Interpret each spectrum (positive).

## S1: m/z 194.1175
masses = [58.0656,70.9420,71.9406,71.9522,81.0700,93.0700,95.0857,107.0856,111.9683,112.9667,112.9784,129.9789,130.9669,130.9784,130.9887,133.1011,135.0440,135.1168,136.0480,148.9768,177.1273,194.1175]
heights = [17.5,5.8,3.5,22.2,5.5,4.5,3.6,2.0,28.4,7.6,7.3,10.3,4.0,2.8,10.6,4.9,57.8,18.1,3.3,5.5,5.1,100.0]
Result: Mass differences fit C3H9N to 135.0440. Fragment formulas: 135.1168 C10H15+, 135.0440 C8H7O2+, 81.0700 C6H9+, 58.0656 C3H8N+. Ion C11H16NO2+, likely [M]+ of C11H16NO2; structure open. Confidence 0.72. tR 5.2 min.
Chance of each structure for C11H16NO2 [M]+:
- (4-carboxyphenyl)methyl-trimethylazanium, C[N+](C)(C)Cc1ccc(C(=O)O)cc1 0.53
- not listed 0.47

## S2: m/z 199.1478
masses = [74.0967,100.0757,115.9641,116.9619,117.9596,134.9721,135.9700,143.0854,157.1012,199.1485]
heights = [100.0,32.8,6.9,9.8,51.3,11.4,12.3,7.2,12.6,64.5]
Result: Mass differences fit C3H6 to 157.1012. Ion formula C15H19+; adduct and structure open. This scan alone may not settle the call. Much of the strong signal is not assigned to this ion. tR 5.3 min.

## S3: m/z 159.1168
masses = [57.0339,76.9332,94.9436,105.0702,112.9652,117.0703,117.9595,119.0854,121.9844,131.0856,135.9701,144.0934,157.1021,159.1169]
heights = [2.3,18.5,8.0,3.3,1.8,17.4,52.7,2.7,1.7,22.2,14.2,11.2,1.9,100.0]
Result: Mass differences fit C2H4 to 131.0856, C3H6 to 117.0703. Ion formula C12H15+; adduct and structure open. This scan alone may not settle the call. tR 5.3 min.

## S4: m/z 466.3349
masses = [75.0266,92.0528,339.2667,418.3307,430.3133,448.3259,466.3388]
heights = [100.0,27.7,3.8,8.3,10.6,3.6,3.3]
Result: Mass differences fit 2 H2O to 430.3133. Assigned ions: 92.0528 C3H10NS+, 75.0266 C3H7S+. [M+H]+ of C27H47NO3S; a weak lead is CSCCNC(=O)CCC(C)C1CCC2C3C(O)CC4CC(O)CCC4(C)C3CCC12C or something close to it. Class: Steroids and steroid derivatives. Confidence 0.51. tR 5.3 min.
Chance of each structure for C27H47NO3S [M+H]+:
- CSCCNC(=O)CCC(C)C1CCC2C3C(O)CC4CC(O)CCC4(C)C3CCC12C 0.20
- CSCCNC(=O)CCC(C)C1CCC2C3CCC4CC(O)CCC4(C)C3CC(O)C12C 0.08
- CSCCNC(=O)CCC(C)C1CCC2C3CC(O)C4CC(O)CCC4(C)C3CCC12C (in silico) 0.05
- not listed 0.67

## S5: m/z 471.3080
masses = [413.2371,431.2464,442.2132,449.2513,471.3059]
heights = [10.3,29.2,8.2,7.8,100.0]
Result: Ion formula probably C27H44NaO5+. This scan alone may not settle the call. tR 5.3 min.

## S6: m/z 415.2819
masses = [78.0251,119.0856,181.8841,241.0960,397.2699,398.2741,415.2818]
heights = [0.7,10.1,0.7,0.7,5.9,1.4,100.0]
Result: Main product ions: 397.2699 C24H38NaO3+, 119.0856 C9H11+. Ion formula probably C24H40NaO4+. Confidence 0.82. tR 5.3 min.
Chance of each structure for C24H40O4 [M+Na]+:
- CCCCCC(C)(C)C(O)C=CC1C(C)CC(=O)C1CC=CCCCC(=O)O 0.11
- CCCCC1(C(O)C=CC2CCC(=O)C2CCCCCCCC(=O)O)CCC1 0.07
- not listed 0.82

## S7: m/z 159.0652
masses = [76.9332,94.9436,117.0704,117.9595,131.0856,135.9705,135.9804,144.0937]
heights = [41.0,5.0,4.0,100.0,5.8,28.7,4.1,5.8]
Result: Likely inorganic or metal-containing ion. Confidence 0.80. tR 5.4 min.

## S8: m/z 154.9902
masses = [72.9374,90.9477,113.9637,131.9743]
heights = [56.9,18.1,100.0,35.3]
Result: Likely inorganic or metal-containing ion. Confidence 0.80. tR 5.4 min.

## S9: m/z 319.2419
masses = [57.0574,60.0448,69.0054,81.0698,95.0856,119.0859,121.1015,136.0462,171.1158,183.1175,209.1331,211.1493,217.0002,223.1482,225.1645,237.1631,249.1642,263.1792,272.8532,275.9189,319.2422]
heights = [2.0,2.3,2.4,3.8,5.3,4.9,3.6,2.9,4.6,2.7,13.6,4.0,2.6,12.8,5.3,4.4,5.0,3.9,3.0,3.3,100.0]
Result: Mass differences fit C4H8 to 263.1792. Fragments: 249.1642 C19H21+, 225.1645 C17H21+, 223.1482 C17H19+, 209.1331 C16H17+, 119.0859 C9H11+, 95.0856 C7H11+. Ion formula probably C24H31+. Confidence 0.56. tR 5.4 min.

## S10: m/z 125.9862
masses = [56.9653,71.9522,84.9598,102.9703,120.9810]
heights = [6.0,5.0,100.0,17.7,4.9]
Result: Likely calcium adduct ion: CaC3H4NO2+. Confidence 0.65. tR 5.5 min.

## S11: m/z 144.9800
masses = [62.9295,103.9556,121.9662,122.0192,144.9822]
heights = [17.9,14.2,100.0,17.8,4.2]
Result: Likely inorganic or metal-containing ion. Confidence 0.80. tR 5.5 min.

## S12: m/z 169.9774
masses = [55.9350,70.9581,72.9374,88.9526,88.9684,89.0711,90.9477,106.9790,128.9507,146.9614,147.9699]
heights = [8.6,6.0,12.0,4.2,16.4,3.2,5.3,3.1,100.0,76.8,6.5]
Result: Likely inorganic or metal-containing ion. Confidence 0.80. tR 5.5 min.

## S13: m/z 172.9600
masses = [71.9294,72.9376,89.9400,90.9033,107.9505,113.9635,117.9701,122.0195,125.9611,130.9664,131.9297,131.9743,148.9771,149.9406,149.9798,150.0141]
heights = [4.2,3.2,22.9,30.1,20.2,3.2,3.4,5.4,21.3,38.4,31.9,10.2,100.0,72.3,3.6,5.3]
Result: Likely inorganic or metal-containing ion. Confidence 0.80. tR 5.5 min.

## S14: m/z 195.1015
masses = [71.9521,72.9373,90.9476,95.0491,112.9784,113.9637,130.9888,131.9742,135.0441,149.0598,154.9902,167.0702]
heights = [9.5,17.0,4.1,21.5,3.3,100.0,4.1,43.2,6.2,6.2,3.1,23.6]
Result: Mass differences fit C2H4 to 167.0702. Fragments: 167.0702 C9H11O3+, 149.0598 C9H9O2+, 135.0441 C8H7O2+, 95.0491 C6H7O+. Ion C11H15O3+, likely [M+H]+ of C11H14O3; structure open. Much of the strong signal is not assigned to this ion. tR 5.5 min.

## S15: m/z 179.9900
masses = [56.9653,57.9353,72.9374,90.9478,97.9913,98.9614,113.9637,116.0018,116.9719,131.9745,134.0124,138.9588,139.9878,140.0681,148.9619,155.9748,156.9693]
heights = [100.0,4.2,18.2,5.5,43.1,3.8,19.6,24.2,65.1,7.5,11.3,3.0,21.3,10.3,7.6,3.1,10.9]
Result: Likely inorganic or metal-containing ion. Confidence 0.80. tR 5.6 min.

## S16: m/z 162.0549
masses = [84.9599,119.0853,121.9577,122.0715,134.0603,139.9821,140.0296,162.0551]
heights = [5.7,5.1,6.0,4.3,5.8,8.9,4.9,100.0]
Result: Mass differences fit CO to 134.0603. Ion C9H8NO2+, likely [M+H]+ of C9H7NO2; structure open. tR 5.6 min.

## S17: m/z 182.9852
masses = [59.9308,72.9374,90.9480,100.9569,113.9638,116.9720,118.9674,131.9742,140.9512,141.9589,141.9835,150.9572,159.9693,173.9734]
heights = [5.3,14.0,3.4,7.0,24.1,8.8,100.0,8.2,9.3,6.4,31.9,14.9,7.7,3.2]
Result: Likely inorganic or metal-containing ion. Confidence 0.80. tR 5.6 min.

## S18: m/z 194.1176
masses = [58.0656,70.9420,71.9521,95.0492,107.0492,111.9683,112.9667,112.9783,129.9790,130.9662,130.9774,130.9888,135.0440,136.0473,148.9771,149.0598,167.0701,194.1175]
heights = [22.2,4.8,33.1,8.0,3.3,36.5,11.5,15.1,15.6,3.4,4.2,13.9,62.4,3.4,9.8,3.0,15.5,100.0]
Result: Mass differences fit C3H9N to 135.0440. Main product ions: 135.0440 C8H7O2+, 107.0492 C7H7O+, 95.0492 C6H7O+, 58.0656 C3H8N+. Ion C11H16NO2+, likely [M]+ of C11H16NO2; structure open. tR 5.6 min.

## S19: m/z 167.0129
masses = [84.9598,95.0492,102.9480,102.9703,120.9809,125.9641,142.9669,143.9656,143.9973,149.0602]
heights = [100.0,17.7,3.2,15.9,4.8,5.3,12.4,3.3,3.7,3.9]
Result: Likely inorganic or metal-containing ion. Confidence 0.80. tR 5.6 min.

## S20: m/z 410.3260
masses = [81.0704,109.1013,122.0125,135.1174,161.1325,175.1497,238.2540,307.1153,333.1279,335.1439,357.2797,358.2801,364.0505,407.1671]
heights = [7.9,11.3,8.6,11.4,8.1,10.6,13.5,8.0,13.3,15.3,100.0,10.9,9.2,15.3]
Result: Assigned ions: 357.2797 C24H37O2+, 238.2540 C16H32N+, 135.1174 C10H15+. Likely ChenoDeoxyCholic acid, CC(CCC(=O)O)C1CCC2C3C(O)CC4CC(O)CCC4(C)C3CCC12C or a close isomer (C24H40O4, [M+NH4]+). Class: Steroids and steroid derivatives. Confidence 0.71. tR 5.8 min.
Chance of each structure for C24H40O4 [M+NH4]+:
- CC(CCC(=O)O)C1CCC2C3CCC4CC(O)CCC4(C)C3C(O)CC12C 0.07
- 11beta,12beta-Dihydroxy-5beta-cholan-24-oic Acid, CC(CCC(=O)O)C1CCC2C3CCC4CCCCC4(C)C3C(O)C(O)C12C 0.05
- Hyodeoxycholic acid, CC(CCC(=O)O)C1CCC2C3CC(O)C4CC(O)CCC4(C)C3CCC12C 0.04
- Deoxycholic acid, CC(CCC(=O)O)C1CCC2C3CCC4CC(O)CCC4(C)C3CC(O)C12C 0.04
- ChenoDeoxyCholic acid, CC(CCC(=O)O)C1CCC2C3C(O)CC4CC(O)CCC4(C)C3CCC12C 0.03
- not listed 0.77

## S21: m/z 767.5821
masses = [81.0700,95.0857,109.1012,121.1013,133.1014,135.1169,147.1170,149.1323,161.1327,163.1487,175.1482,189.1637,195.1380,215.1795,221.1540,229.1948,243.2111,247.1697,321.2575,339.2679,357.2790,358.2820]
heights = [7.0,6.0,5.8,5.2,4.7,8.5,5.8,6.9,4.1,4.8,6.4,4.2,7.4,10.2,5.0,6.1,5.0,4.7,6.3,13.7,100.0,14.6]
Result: Assigned ions: 357.2790 C24H37O2+, 339.2679 C24H35O+, 215.1795 C16H23+, 135.1169 C10H15+. [M+H]+ of C48H78O7; a weak lead is CC(CCC(=O)OC1CCC2(C)C(CCC3C2CC(O)C2(C)C(C(C)CCC(=O)O)CCC32)C1)C1CCC2C3CCC4CC(O)CCC4(C)C3CC(O)C12C or something close to it. Class: Steroids and steroid derivatives. Confidence 0.51. tR 5.8 min.

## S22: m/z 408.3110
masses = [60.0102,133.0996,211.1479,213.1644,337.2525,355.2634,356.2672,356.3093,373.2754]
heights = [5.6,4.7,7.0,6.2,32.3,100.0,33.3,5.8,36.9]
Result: Main product ions: 373.2754 C24H37O3+, 355.2634 C24H35O2+, 337.2525 C24H33O+, 211.1479 C16H19+. Likely 7alpha-hydroxy-3-oxo-5beta-cholan-24-oate, CC(CCC(=O)O)C1CCC2C3C(O)CC4CC(=O)CCC4(C)C3CCC12C or a close isomer (C24H38O4, [M+NH4]+). Class: Steroids and steroid derivatives. Confidence 0.83. tR 5.8 min.
Chance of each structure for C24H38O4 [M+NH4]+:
- 12alpha-hydroxy-3-oxo-5beta-cholan-24-oate, CC(CCC(=O)O)C1CCC2C3CCC4CC(=O)CCC4(C)C3CC(O)C12C 0.28
- 7alpha-hydroxy-3-oxo-5beta-cholan-24-oate, CC(CCC(=O)O)C1CCC2C3C(O)CC4CC(=O)CCC4(C)C3CCC12C 0.21
- CC(CCC(=O)O)C1CCC2C3CC(=O)C4CC(O)CCC4(C)C3CCC12C 0.03
- not listed 0.48

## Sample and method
Species: Rattus
Acquired on: Q Exactive
Preparation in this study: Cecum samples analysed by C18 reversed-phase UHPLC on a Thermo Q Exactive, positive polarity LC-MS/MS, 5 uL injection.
Material: cecum
Method: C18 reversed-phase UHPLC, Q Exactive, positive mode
Title: SEED - Rat Cecum
Tags: SEED, CMI, rat, cecum
